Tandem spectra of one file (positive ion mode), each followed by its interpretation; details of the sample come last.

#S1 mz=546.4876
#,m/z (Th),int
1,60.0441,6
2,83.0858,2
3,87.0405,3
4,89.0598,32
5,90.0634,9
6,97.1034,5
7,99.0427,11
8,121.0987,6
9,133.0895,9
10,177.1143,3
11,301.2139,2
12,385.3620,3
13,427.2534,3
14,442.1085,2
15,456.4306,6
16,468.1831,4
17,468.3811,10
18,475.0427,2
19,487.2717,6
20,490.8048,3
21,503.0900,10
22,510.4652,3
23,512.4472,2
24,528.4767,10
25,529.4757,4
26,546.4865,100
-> Best ion formula, uncertain: C35H64NO3+. Observed at 272 s.

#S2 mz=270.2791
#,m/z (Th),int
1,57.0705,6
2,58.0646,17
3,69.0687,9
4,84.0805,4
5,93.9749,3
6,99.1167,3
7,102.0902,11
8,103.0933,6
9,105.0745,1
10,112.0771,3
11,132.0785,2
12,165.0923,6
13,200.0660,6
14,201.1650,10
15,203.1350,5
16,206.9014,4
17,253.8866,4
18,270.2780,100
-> Best ion formula, uncertain: C17H36NO+. Observed at 273 s.

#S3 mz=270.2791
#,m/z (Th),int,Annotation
1,55.0535,28,C4H7+
2,57.0694,72,C4H9+
3,58.0652,100,C3H8N+
4,59.0688,11,
5,70.0677,8,
6,107.0845,22,C8H11+
7,111.0120,11,
8,122.0954,12,
9,163.9122,20,
10,204.9064,6,
-> Likely formula C17H35NO ([M+H]+, ion C17H36NO+). Observed at 273 s.

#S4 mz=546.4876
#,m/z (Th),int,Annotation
1,57.0695,96,C4H9+
2,58.0650,36,C3H8N+
3,60.0440,100,C2H6NO+
4,69.0691,44,C5H9+
5,73.0286,63,C3H5O2+
6,81.0703,77,C6H9+
7,85.0646,36,C5H9O+
8,88.0405,32,
9,89.0592,78,
10,95.0870,90,
11,98.1054,38,
12,107.0835,33,
13,121.0657,20,C8H9O+
14,133.0983,30,
15,137.1328,72,C10H17+
16,149.1318,20,C11H17+
17,161.1329,21,C12H17+
18,175.1494,49,
19,176.1516,28,
20,259.2411,39,C19H31+
21,305.2459,29,C20H33O2+
22,308.1225,19,
23,322.2751,24,C20H36NO2+
24,323.2739,45,
25,329.3212,20,C24H41+
26,528.4783,74,C35H62NO2+ (H2O lost)
27,529.4814,36,
28,530.4803,44,
-> Best ion formula, uncertain: C35H64NO3+. Observed at 273 s.

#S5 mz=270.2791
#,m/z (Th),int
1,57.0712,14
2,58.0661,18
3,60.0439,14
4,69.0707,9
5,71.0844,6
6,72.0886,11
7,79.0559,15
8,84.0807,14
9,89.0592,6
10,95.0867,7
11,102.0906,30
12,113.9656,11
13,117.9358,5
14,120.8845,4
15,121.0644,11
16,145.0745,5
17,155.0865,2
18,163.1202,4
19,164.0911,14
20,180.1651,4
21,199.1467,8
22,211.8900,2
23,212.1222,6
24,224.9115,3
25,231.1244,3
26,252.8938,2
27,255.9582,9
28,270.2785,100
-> Likely formula C17H35NO ([M+H]+, ion C17H36NO+). Observed at 274 s.

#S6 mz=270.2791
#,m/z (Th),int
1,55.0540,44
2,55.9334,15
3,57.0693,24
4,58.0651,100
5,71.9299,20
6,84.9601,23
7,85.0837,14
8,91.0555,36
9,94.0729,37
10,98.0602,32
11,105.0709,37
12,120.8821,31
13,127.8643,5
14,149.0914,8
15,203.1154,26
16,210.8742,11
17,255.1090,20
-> Best ion formula, uncertain: C17H36NO+. Observed at 274 s.

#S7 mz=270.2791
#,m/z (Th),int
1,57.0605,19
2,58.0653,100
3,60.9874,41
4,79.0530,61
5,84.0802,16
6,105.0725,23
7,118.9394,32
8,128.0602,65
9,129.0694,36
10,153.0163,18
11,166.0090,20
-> Best ion formula, uncertain: C17H36NO+. Much of the strong signal is not assigned to this ion. Observed at 274 s.

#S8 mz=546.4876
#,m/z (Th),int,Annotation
1,56.0593,10,
2,58.9612,12,
3,60.0440,27,C2H6NO+
4,67.0551,6,C5H7+
5,69.0706,34,C5H9+
6,81.0692,100,C6H9+
7,86.0676,10,
8,87.0444,21,C4H7O2+
9,91.0542,14,C7H7+
10,95.0478,13,
11,95.0845,53,
12,96.0891,16,
13,99.0440,13,C5H7O2+
14,109.1013,26,C8H13+
15,121.1003,38,C9H13+
16,123.1178,18,
17,131.0900,7,
18,135.1190,17,
19,151.1110,21,C10H15O+
20,160.1179,13,
21,163.1476,10,C12H19+
22,189.1653,5,
23,236.2034,16,
24,254.8507,5,
25,257.2280,7,
26,345.3311,7,
27,359.9572,5,
28,413.1221,5,
-> Best ion formula, uncertain: C35H64NO3+. This scan alone may not settle the call. Observed at 275 s.

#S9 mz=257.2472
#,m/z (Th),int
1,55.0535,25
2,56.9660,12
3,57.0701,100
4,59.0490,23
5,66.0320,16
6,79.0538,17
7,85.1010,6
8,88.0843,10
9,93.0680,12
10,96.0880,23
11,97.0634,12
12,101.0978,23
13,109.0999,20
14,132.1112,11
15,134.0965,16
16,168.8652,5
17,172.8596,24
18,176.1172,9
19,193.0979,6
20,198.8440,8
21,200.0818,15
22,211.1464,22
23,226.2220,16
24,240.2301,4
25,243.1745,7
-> Composition C16H33O2+; not identified further. Observed at 276 s.

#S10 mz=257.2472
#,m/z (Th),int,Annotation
1,51.9411,12,
2,55.0548,100,C4H7+
3,57.0698,13,C4H9+
4,62.9813,10,
5,70.9781,16,
6,73.0644,23,C4H9O+
7,80.0361,28,
8,105.0663,11,
9,112.9055,10,
10,123.0533,11,
11,130.0727,27,
12,196.8790,4,
13,222.8945,16,
-> Likely formula C16H32O2 ([M+H]+, ion C16H33O2+). Observed at 276 s.
Structure candidates for C16H32O2 [M+H]+, most likely first: 0.14 Palmitic acid, CCCCCCCCCCCCCCCC(=O)O | 0.04 2-octyl-2-propan-2-yl-1,3-dioxepane, CCCCCCCCC1(C(C)C)OCCCCO1 | 0.82 not listed

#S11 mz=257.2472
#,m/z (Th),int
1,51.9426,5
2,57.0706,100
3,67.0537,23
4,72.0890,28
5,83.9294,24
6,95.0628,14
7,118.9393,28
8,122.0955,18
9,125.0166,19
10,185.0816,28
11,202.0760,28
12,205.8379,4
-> Likely formula C16H32O2 ([M+H]+, ion C16H33O2+). Much of the strong signal is not assigned to this ion. Observed at 277 s.

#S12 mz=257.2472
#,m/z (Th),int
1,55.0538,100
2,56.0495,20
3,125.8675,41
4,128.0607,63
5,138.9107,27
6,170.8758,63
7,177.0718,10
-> Composition C16H33O2+; not identified further. Observed at 277 s.

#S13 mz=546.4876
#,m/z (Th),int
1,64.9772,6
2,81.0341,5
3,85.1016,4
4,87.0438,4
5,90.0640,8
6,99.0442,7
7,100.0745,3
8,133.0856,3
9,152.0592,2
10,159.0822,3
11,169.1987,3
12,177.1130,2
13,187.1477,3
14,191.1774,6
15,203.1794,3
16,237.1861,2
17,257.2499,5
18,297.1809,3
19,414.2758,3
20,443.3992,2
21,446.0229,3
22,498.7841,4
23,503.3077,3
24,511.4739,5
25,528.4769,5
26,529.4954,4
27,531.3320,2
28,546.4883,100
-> Best ion formula, uncertain: C35H64NO3+. This scan alone may not settle the call. Observed at 278 s.

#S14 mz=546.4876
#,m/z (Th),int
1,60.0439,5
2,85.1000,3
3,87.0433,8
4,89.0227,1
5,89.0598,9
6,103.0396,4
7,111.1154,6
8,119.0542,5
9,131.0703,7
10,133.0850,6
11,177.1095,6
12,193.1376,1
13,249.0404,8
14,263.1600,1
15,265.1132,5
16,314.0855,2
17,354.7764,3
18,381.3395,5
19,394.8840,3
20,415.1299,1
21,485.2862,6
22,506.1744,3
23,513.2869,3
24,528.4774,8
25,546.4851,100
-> Best ion formula, uncertain: C35H64NO3+. Observed at 278 s.

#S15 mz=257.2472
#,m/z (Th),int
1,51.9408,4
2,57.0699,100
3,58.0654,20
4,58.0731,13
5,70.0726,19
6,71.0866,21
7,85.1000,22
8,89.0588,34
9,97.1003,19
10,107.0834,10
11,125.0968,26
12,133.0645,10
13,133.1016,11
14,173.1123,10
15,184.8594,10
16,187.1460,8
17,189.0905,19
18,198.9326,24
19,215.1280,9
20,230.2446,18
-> Likely formula C16H32O2 ([M+H]+, ion C16H33O2+). Observed at 278 s.

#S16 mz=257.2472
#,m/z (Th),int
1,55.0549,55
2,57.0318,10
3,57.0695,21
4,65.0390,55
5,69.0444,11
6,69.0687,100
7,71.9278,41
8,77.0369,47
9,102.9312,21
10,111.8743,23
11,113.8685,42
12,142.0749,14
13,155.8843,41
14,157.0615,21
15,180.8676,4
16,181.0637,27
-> Best ion formula, uncertain: C16H33O2+. Much of the strong signal is not assigned to this ion. Observed at 278 s.

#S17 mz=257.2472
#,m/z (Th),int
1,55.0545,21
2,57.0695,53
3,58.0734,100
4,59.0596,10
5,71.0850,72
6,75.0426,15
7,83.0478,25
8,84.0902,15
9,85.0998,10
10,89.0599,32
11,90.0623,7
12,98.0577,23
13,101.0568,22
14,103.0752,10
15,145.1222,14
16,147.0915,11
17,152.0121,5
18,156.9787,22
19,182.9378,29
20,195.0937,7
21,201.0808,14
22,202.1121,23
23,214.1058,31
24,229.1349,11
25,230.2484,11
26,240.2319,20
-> Best ion formula, uncertain: C16H33O2+. Much of the strong signal is not assigned to this ion. Observed at 279 s.

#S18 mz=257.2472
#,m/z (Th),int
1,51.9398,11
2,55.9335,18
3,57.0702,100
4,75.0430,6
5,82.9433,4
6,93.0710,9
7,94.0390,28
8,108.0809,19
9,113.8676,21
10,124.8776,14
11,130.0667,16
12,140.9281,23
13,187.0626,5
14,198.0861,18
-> Composition C16H33O2+; not identified further. Much of the strong signal is not assigned to this ion. Observed at 279 s.

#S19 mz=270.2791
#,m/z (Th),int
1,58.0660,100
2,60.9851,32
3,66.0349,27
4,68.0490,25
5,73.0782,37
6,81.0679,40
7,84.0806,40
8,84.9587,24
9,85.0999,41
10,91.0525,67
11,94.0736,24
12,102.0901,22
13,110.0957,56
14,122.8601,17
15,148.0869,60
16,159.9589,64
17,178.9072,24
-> Best ion formula, uncertain: C17H36NO+. This scan alone may not settle the call. Observed at 281 s.

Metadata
Instrument: 6545 Q-TOF LC/MS
Run type: blank
Method: Agilent 6545 Q-TOF LC/MS
Title: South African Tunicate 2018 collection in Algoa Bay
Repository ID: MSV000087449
